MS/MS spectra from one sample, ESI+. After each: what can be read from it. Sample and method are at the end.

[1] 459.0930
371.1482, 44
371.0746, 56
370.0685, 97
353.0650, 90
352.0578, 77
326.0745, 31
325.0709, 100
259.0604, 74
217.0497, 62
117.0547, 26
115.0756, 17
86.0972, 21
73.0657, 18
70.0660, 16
Fragments with one fitting formula: 117.0547 C5H9O3+, 115.0756 C6H11O2+, 86.0972 C5H12N+, 73.0657 C4H9O+, 70.0660 C4H8N+. Commonly read as 86.0972 (leucine or isoleucine immonium), 70.0660 (proline immonium), though other structures fit. Eluted at 4.0 min.

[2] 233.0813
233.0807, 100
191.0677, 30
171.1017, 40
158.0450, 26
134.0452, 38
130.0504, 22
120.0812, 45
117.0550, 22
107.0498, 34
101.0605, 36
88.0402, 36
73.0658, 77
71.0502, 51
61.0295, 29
Fragments with one fitting formula: 107.0498 C7H7O+, 101.0605 C5H9O2+, 88.0402 C3H6NO2+. Eluted at 4.1 min.

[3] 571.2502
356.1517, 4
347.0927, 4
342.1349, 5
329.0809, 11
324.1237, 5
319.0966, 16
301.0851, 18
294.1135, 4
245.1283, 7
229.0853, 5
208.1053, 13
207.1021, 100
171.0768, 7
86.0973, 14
Fragments with one fitting formula: 171.0768 C7H11N2O3+, 86.0973 C5H12N+. Eluted at 4.2 min.

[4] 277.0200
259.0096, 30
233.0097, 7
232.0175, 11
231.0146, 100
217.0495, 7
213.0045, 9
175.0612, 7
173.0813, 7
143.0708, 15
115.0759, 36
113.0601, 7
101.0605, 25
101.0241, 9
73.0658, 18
Mass differences fit H2O to 259.0096, CH2O2 to 231.0146. Candidate ion formulas, none certain: C10H13O5S2+ (score 0.54, explains 70%). The first would be C10H12O5S2 as [M+H]+. Under C10H13O5S2+: assigned ions: 259.0096 C10H11O4S2+, 231.0146 C9H11O3S2+, 213.0045 C9H9O2S2+, 175.0612 C7H11O5+, 173.0813 C8H13O4+, 143.0708 C7H11O3+, 115.0759 C6H11O2+, 113.0601 C6H9O2+, 101.0605 C5H9O2+, 101.0241 C4H5O3+, 73.0658 C4H9O+. Eluted at 4.2 min.

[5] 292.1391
259.1174, 23
219.0269, 8
203.0551, 21 [C8H11O6+ (loss of C4H11NO)]
185.0449, 38
175.0608, 20 [C7H11O5+ (loss of C5H11NO2)]
173.0810, 12 [C8H13O4+ (loss of C4H9NO3)]
126.0556, 18
115.0757, 9 [C6H11O2+ (loss of C6H11NO5)]
102.0637, 7
101.0605, 100 [C5H9O2+ (loss of C7H13NO5)]
101.0240, 16 [C4H5O3+ (loss of C8H17NO4)]
98.0608, 24
87.0449, 11 [C4H7O2+]
73.0658, 42 [C4H9O+]
Ion formula probably C12H22NO7+. Eluted at 4.2 min.

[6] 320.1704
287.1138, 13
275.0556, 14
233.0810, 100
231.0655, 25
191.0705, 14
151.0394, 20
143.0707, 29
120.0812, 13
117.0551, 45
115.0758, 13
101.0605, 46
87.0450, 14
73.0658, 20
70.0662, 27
Fragments with one fitting formula: 143.0707 C7H11O3+, 120.0812 C8H10N+, 117.0551 C5H9O3+, 115.0758 C6H11O2+, 101.0605 C5H9O2+, 87.0450 C4H7O2+. Eluted at 4.2 min.

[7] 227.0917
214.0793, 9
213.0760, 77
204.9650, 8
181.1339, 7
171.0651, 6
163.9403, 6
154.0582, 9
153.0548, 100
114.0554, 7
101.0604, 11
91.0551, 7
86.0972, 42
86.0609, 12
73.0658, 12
Fragments with one fitting formula: 101.0604 C5H9O2+, 91.0551 C7H7+, 86.0609 C4H8NO+. Eluted at 4.3 min.

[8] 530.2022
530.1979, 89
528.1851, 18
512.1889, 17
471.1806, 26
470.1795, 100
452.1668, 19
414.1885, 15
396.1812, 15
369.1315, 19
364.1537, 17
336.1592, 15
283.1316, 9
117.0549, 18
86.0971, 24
Fragments with one fitting formula: 117.0549 C5H9O3+, 86.0971 C5H12N+. Commonly read as 86.0971 (leucine or isoleucine immonium), though other structures fit. Eluted at 4.4 min.

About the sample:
Organism: Fusarium fujikuroi
MS platform: Q Exactive
Run details: medium: low-nitrogen ICI medium (6 mM NH4NO3); treatment: conditioned medium of R. solanacearum ΔrmyA mutant (no ralsolamycin); material: culture extract
Data set: Fusarium
Tags: Co-Culture 10% ICI 100% ICI
